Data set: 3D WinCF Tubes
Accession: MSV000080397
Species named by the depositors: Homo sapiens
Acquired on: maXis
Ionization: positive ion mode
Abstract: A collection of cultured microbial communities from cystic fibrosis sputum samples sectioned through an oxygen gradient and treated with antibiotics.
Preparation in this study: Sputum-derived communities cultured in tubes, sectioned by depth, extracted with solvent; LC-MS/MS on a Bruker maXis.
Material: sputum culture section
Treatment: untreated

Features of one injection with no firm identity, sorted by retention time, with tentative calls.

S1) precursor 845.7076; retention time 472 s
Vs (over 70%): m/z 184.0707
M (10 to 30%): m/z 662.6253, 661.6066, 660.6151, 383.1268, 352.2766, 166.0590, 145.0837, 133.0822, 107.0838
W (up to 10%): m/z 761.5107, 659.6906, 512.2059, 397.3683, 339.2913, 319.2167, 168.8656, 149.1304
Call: Ion formula probably C48H98N2O7P+.

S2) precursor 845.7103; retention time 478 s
Vs (over 70%): m/z 184.0709
S (30 to 70%): m/z 662.6113
M (10 to 30%): m/z 845.7208, 825.7416, 663.5980, 661.6140 [C43H81O4+], 513.3086, 352.3250, 341.2971, 312.0123, 299.2242, 265.2491, 186.0875 [C5H17NO4P+], 185.0765, 176.1338, 154.0497 [C7H8NO3+], 129.8339, 90.9706
Call: A weak lead: PC O-40:2, C48H94NO7P, [M+NH4]+.

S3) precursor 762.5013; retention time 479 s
Vs (over 70%): m/z 762.4972 [precursor], 184.0706
M (10 to 30%): m/z 759.5663, 617.5247, 480.2317, 424.9601, 185.0749, 168.0732, 168.0397, 164.0042, 146.9799, 86.0972 [C5H12N+]
W (up to 10%): m/z 618.6008, 517.1616, 357.2897, 317.2092, 268.1804, 104.0101 [C4H3NNaO+]
Call: Ion formula probably C41H74NNaO8P+. This ion alone may not settle the call.

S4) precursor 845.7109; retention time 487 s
Vs (over 70%): m/z 184.0717
M (10 to 30%): m/z 662.6152 [C39H85NO4P+], 661.6111, 185.0737
W (up to 10%): m/z 845.6991 [precursor], 828.5827, 762.4978, 660.6861, 591.4942, 491.5079, 407.2111, 256.0703, 209.0887, 179.0451, 126.0541 [C6H8NO2+], 125.0014, 121.1239, 98.1015
Call: C48H98N2O7P+; most likely C48H94NO7P as [M+NH4]+. No structure assigned.

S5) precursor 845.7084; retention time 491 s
Vs (over 70%): m/z 184.0716
M (10 to 30%): m/z 725.5538, 661.6179
W (up to 10%): m/z 843.4485, 702.6375 [C45H84NO4+], 662.6165, 379.1679, 375.2993, 356.9931, 341.3152 [C20H41N2O2+], 282.2778 [C18H36NO+], 216.0676, 191.1764 [C9H23N2O2+], 176.8732, 155.0085, 133.0805, 126.0496, 109.1009 [C8H13+]
Call: Probably SM 43:1;O3, C48H97N2O7P, as [M+H]+.

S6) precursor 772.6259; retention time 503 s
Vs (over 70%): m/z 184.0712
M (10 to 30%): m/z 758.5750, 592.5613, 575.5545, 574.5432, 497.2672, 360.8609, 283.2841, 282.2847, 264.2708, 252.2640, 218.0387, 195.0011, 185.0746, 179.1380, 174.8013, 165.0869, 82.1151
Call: Ion formula probably C44H87NO7P+. This scan alone may not settle the call.

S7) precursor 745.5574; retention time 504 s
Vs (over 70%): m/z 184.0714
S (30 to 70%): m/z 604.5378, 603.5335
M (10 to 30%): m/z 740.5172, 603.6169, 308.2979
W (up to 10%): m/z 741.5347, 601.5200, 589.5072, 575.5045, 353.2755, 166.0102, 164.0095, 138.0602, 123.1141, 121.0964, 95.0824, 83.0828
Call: Ion formula probably C41H79NO8P+. What was isolated is the M+1 isotope of that ion.

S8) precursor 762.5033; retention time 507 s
Vs (over 70%): m/z 184.0719
S (30 to 70%): m/z 762.5013 [precursor], 575.5064
M (10 to 30%): m/z 759.5472, 646.6489, 619.1848, 589.5814, 576.5032, 462.3255, 430.9562, 429.2495, 346.8575, 301.2196, 300.3152, 217.1297, 180.9601, 168.0450 [C11H6NO+], 164.0185
Call: Ion formula probably C41H74NNaO8P+. This ion alone may not settle the call.

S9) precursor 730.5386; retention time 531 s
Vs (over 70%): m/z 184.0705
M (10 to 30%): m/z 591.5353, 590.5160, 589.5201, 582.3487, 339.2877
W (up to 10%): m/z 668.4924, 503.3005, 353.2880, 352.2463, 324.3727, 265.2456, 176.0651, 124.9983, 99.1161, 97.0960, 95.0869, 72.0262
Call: Ion formula probably C40H77NO8P+. This scan alone may not settle the call.

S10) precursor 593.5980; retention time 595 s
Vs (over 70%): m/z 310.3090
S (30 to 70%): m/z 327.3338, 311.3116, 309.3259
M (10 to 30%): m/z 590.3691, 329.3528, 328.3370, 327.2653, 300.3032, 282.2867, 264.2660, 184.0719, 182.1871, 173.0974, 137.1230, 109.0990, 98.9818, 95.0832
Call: [M+H]+ of C38H76N2O2; a weak lead is CCCCCCCCCCCCCCCCCC(=O)NCCNC(=O)CCCCCCCCCCCCCCCCC or something close to it.

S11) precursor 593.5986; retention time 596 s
Vs (over 70%): m/z 310.3098 [C20H40NO+]
S (30 to 70%): m/z 327.3359 [C20H43N2O+]
M (10 to 30%): m/z 593.5977 [precursor], 311.3058 [C19H39N2O+], 309.3269 [C20H41N2+], 184.0748, 142.9379
W (up to 10%): m/z 577.5056, 555.3651, 318.1348, 312.3198, 264.2668 [C18H34N+], 258.1236, 211.2043 [C14H27O+], 205.1526, 157.1047, 139.1793, 131.0465
Call: Ion formula probably C38H77N2O2+.
Structure candidates for C38H76N2O2 [M+H]+, most likely first: CCCCCCCCCCCCCCCCCC(=O)NCCNC(=O)CCCCCCCCCCCCCCCCC, p=0.38; CC(C)CCCCCCCCCCCCCCC(=O)NCCNC(=O)CCCCCCCCCCCCCCC(C)C, p=0.07; none of these, p=0.55

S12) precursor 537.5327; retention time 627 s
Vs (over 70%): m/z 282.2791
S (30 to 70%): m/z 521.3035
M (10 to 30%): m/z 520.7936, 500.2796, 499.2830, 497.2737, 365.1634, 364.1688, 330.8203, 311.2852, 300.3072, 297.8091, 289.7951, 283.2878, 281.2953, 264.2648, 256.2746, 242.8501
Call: Ion formula probably C34H69N2O2+. This scan alone may not settle the call. Some main peaks are unassigned, so the spectrum may be mixed.

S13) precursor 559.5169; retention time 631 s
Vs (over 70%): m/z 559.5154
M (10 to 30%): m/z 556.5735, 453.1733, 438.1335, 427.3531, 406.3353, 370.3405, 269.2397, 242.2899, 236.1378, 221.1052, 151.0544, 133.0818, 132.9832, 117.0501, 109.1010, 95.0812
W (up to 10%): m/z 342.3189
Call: Ion formula probably C34H68N2NaO2+. This ion alone may not settle the call.

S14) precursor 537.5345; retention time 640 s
Vs (over 70%): m/z 282.2784 [C18H36NO+]
M (10 to 30%): m/z 299.3029 [C18H39N2O+], 283.2819, 281.2937 [C18H37N2+], 254.2462 [C16H32NO+]
W (up to 10%): m/z 300.3079, 252.2675 [C17H34N+]
Call: Ion formula probably C34H69N2O2+. This scan alone may not settle the call.
Structure candidates for C34H68N2O2 [M+H]+, most likely first: N-[2-(hexadecanoylamino)ethyl]hexadecanamide, CCCCCCCCCCCCCCCC(=O)NCCNC(=O)CCCCCCCCCCCCCCC, p=0.24; 2-hexyl-N-[2-(2-hexyldecanoylamino)ethyl]decanamide, CCCCCCCCC(CCCCCC)C(=O)NCCNC(=O)C(CCCCCC)CCCCCCCC, p=0.04; none of these, p=0.72

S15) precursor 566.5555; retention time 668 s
Vs (over 70%): m/z 264.2669 [C18H34N+]
S (30 to 70%): m/z 282.2793 [C18H36NO+]
M (10 to 30%): m/z 327.3366, 310.3088 [C20H40NO+], 299.3085, 283.2821, 281.2945, 265.2686, 252.2643
W (up to 10%): m/z 548.5352 [C36H70NO2+], 328.3427, 311.3108, 300.3053, 292.2986 [C20H38N+], 284.2919 [C18H38NO+], 164.0619, 135.1110, 81.0630
Call: A weak lead: Cer 36:1;O2, C36H71NO3, [M+H]+. This scan alone may not settle the call.
